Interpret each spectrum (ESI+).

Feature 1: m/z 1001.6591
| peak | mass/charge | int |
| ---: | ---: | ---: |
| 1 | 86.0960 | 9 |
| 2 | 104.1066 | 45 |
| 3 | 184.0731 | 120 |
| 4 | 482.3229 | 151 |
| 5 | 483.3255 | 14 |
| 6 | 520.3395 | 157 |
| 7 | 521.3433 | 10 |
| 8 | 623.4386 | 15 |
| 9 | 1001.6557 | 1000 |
Small ions: 104.1066 C5H14NO+, 86.0960 C5H12N+. No formula scored well. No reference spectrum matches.

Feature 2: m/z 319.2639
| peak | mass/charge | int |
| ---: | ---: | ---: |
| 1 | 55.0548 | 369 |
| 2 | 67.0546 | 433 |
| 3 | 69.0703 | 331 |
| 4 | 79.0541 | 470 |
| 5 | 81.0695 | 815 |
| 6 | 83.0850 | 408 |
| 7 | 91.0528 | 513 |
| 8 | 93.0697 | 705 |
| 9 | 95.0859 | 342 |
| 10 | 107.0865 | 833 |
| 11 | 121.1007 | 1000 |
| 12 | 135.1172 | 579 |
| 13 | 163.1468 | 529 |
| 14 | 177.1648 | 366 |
A weak lead: FA 20:3;O methyl ester, C21H36O3, [M+H-H2O]+.
Fragment ions: 135.1172 = C10H15+; 121.1007 = C9H13+; 95.0859 = C7H11+; 93.0697 = C7H9+; 83.0850 = C6H11+; 81.0695 = C6H9+; 79.0541 = C6H7+; 69.0703 = C5H9+; 67.0546 = C5H7+; 55.0548 = C4H7+

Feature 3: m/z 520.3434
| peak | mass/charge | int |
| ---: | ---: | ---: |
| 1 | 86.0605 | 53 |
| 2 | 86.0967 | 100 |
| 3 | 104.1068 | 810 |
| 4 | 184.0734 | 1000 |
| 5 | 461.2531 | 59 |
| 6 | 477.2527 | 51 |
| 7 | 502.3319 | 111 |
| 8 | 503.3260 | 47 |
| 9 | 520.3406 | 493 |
Ion C26H51NO7P+, likely [M+H]+ of C26H50NO7P; structure open. Class: Glycerophospholipids.
Fragment ions: 520.3406 = C26H51NO7P+ (precursor); 184.0734 = C5H15NO4P+; 104.1068 = C5H14NO+; 86.0967 = C5H12N+; 86.0605 = C4H8NO+

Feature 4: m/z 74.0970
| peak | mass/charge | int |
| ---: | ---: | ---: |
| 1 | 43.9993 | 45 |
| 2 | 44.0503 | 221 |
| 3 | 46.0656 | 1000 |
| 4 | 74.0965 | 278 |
Ion formula probably C4H12N+.
Fragment ions: 74.0965 = C4H12N+ (precursor); 46.0656 = C2H8N+; 44.0503 = C2H6N+

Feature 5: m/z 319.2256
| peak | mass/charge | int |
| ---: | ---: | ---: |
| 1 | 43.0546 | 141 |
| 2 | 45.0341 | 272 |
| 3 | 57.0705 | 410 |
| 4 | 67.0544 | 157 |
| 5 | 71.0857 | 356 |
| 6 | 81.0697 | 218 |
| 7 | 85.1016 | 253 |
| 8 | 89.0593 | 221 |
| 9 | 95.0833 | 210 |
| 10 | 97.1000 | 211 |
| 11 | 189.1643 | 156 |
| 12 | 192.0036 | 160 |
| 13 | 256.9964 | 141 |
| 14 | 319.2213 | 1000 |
Small ions: 89.0593 C4H9O2+, 85.1016 C6H13+, 81.0697 C6H9+, 71.0857 C5H11+, 67.0544 C5H7+, 57.0705 C4H9+, 45.0341 C2H5O+, 43.0546 C3H7+. No formula scored well. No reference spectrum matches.

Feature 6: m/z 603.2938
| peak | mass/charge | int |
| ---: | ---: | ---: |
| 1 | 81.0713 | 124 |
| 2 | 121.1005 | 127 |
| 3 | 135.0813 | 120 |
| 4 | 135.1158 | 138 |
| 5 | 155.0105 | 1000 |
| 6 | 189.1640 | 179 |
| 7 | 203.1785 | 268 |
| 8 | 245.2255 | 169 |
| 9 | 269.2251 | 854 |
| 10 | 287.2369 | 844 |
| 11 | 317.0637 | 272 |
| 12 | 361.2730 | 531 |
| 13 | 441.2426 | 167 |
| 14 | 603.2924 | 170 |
Ion formula probably C29H48O11P+.
Fragment ions: 603.2924 = C29H48O11P+ (precursor); 361.2730 = C23H37O3+; 317.0637 = C9H18O10P+; 287.2369 = C20H31O+; 269.2251 = C20H29+; 245.2255 = C18H29+; 203.1785 = C15H23+; 189.1640 = C14H21+; 155.0105 = C3H8O5P+; 135.1158 = C10H15+; 135.0813 = C9H11O+; 121.1005 = C9H13+

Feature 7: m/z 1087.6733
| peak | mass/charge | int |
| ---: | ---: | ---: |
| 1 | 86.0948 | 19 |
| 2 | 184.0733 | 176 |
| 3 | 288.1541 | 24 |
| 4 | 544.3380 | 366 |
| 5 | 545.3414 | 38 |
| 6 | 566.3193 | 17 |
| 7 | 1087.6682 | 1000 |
The ion is C56H101N2O14P2+.

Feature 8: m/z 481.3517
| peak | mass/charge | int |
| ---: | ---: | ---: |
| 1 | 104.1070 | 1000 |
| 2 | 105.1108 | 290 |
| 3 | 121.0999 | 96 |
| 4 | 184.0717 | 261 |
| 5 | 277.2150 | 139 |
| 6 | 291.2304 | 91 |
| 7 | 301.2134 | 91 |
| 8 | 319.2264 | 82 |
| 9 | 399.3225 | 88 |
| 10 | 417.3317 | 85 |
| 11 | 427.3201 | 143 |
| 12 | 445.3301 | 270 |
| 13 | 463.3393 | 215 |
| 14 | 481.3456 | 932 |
Precursor loses H2O to 463.3393, 2 H2O to 445.3301, 3 H2O to 427.3201. Small ions: 104.1070 C5H14NO+. No formula scored well. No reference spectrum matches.

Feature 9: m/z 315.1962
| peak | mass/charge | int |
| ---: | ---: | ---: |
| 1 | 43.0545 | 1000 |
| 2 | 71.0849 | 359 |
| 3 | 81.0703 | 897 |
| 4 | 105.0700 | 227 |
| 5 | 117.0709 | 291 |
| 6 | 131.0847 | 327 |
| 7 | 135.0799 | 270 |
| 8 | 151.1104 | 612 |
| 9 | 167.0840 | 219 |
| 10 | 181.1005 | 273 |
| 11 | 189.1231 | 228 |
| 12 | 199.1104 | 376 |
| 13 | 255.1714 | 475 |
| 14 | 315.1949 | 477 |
The ion is C20H27O3+.

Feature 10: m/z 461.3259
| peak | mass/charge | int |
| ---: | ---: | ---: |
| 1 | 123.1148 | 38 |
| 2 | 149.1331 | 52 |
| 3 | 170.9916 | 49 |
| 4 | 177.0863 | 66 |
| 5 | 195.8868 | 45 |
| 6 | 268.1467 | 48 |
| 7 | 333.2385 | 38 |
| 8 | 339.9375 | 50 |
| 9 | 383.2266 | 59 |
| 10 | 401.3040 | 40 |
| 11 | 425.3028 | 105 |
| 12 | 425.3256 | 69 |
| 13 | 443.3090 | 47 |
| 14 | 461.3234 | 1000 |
Ion formula probably C26H46NaO5+. Another ion of the same compound would help confirm this.

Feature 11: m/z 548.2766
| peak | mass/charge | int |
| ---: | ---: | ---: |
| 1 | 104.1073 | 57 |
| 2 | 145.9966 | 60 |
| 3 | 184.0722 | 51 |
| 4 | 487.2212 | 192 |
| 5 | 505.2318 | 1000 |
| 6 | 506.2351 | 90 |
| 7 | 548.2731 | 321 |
Likely the lipid LPE 22:6 (C27H44NO7P, [M+Na]+).
Fragment ions: 548.2731 = C27H44NNaO7P+ (precursor); 505.2318 = C25H39NaO7P+; 487.2212 = C25H37NaO6P+; 145.9966 = C2H6NNaO3P+; 104.1073 = C5H14NO+

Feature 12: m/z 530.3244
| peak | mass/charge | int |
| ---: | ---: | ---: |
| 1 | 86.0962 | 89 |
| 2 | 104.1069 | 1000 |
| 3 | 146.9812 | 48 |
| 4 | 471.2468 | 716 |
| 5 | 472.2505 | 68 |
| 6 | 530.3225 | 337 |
A weak lead: LPC 17:1, C25H50NO7P, [M+Na]+.
Fragment ions: 530.3225 = C25H50NNaO7P+ (precursor); 471.2468 = C22H41NaO7P+; 146.9812 = C2H5NaO4P+; 104.1069 = C5H14NO+; 86.0962 = C5H12N+

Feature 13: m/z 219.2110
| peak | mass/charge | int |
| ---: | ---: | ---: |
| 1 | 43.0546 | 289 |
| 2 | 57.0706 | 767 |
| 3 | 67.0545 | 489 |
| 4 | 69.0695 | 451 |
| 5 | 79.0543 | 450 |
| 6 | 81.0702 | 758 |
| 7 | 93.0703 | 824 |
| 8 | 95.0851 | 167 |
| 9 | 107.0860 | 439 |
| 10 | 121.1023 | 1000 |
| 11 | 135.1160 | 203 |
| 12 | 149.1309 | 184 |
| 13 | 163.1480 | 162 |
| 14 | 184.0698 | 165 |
The ion is C16H27+.
Fragment ions: 163.1480 = C12H19+; 135.1160 = C10H15+; 107.0860 = C8H11+; 95.0851 = C7H11+; 93.0703 = C7H9+; 81.0702 = C6H9+; 79.0543 = C6H7+; 69.0695 = C5H9+; 67.0545 = C5H7+; 57.0706 = C4H9+; 43.0546 = C3H7+

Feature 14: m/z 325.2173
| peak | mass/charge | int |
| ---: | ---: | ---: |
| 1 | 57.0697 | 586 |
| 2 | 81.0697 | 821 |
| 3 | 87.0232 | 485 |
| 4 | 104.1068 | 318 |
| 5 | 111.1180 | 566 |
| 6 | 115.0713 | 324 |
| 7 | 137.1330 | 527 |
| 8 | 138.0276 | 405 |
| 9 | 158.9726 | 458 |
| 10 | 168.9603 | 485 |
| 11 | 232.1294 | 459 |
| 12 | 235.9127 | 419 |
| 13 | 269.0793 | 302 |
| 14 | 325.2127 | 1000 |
Small ions: 137.1330 C10H17+, 104.1068 C5H14NO+, 81.0697 C6H9+, 57.0697 C4H9+. No formula scored well. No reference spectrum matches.

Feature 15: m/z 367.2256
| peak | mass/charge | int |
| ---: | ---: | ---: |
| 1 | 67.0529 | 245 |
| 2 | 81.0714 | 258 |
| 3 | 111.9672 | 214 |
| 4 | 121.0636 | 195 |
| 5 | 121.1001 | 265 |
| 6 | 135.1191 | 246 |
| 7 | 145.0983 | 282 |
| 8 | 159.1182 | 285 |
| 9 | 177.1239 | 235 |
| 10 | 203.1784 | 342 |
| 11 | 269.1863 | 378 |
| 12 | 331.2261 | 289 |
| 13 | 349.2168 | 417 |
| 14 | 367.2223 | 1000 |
Ion formula probably C22H32NaO3+.

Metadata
Organism: Homo sapiens
Instrument: 6545 Q-TOF LC/MS
This injection: dose: 40 uL injection
Study: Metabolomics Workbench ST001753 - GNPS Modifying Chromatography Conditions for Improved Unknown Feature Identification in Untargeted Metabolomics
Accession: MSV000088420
